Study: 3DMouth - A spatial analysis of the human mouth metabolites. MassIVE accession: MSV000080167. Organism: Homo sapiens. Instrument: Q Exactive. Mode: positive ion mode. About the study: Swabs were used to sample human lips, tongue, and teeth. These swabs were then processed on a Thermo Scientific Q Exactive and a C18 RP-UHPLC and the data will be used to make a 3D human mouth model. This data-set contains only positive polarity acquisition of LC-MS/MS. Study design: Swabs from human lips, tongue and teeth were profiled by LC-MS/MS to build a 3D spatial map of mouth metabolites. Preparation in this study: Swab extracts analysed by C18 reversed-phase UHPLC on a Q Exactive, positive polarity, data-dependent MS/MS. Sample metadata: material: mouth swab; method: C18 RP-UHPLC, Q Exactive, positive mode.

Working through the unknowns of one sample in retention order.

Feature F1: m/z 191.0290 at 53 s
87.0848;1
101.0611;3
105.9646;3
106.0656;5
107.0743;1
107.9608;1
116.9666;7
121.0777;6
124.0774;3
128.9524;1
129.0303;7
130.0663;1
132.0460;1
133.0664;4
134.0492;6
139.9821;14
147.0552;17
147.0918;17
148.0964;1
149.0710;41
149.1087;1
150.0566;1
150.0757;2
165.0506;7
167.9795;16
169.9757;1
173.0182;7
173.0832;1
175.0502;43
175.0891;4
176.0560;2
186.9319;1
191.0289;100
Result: Precursor loses H2O to 173.0182.

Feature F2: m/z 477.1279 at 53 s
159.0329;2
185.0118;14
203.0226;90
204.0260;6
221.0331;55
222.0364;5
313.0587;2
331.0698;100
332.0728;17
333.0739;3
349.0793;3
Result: Likely metal adduct ion.

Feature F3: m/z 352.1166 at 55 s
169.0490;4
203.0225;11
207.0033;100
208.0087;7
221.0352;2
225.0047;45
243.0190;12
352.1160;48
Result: Not annotated.

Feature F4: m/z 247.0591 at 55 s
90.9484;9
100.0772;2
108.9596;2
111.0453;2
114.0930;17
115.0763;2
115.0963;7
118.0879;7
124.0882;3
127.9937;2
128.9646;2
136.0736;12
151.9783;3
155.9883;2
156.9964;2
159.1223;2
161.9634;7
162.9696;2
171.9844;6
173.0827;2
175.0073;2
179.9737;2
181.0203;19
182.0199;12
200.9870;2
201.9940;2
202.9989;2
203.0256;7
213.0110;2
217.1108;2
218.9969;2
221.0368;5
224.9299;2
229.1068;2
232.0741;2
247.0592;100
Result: Fragments with one fitting formula: 111.0453 C6H7O2+.

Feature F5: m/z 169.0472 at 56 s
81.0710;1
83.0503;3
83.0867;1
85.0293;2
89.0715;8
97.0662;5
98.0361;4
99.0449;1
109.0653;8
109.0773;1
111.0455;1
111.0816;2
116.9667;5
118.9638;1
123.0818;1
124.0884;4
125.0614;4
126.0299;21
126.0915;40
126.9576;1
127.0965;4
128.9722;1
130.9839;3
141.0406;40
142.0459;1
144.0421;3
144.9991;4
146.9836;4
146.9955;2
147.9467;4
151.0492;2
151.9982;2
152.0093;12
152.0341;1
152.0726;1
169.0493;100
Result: Fragments with one fitting formula: 83.0503 C5H7O+.

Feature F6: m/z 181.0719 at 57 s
90.9481;1
96.0561;1
111.9685;1
113.9640;12
116.9664;1
123.0436;1
124.0507;23 "C5H6N3O+ (loss of C2H3NO)"
125.0542;1
130.9819;2
131.9743;6
136.0757;2
139.9822;1
141.9585;2
142.0612;9 "C5H8N3O2+ (loss of C2HN)"
143.0654;1
149.0712;1
155.9743;1
158.9767;2
159.9690;3
165.0546;1
181.0720;100 "C7H9N4O2+ precursor"
Result: [M+H]+ of C7H8N4O2, probably Theophylline, Cn1c(=O)c2[nH]cnc2n(C)c1=O. Likely class: Imidazopyrimidines.
Chance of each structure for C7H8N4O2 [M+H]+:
  0.83 Theophylline, Cn1c(=O)c2[nH]cnc2n(C)c1=O
  0.07 Paraxanthine, Cn1c(O)nc2ncn(C)c2c1=O
  0.10 not listed

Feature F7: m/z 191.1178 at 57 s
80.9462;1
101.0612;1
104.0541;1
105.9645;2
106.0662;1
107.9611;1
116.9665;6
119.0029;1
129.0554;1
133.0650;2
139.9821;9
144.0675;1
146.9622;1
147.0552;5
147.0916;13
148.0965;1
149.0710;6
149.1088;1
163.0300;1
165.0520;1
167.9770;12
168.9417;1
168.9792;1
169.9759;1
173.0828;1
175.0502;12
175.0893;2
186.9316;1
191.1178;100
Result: Best ion formula, uncertain: C11H15N2O+. This scan alone may not settle the call.

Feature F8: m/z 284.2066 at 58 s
86.0614;3
87.0455;2
89.0603;74 "C4H9O2+ (loss of C8H21NO4)"
90.0645;3
100.0772;3
133.0860;78
134.0910;5
151.0984;4
152.0567;85 "C4H10NO5+ (loss of C8H20O)"
153.0415;3
153.0615;4
177.1142;13
194.0662;4
196.1353;6
203.0256;3
212.0757;5
227.2589;3
239.1488;100 "C10H23O6+ (loss of C2H7N)"
240.1566;15
267.7939;3
Result: Best ion formula, uncertain: C12H30NO6+.
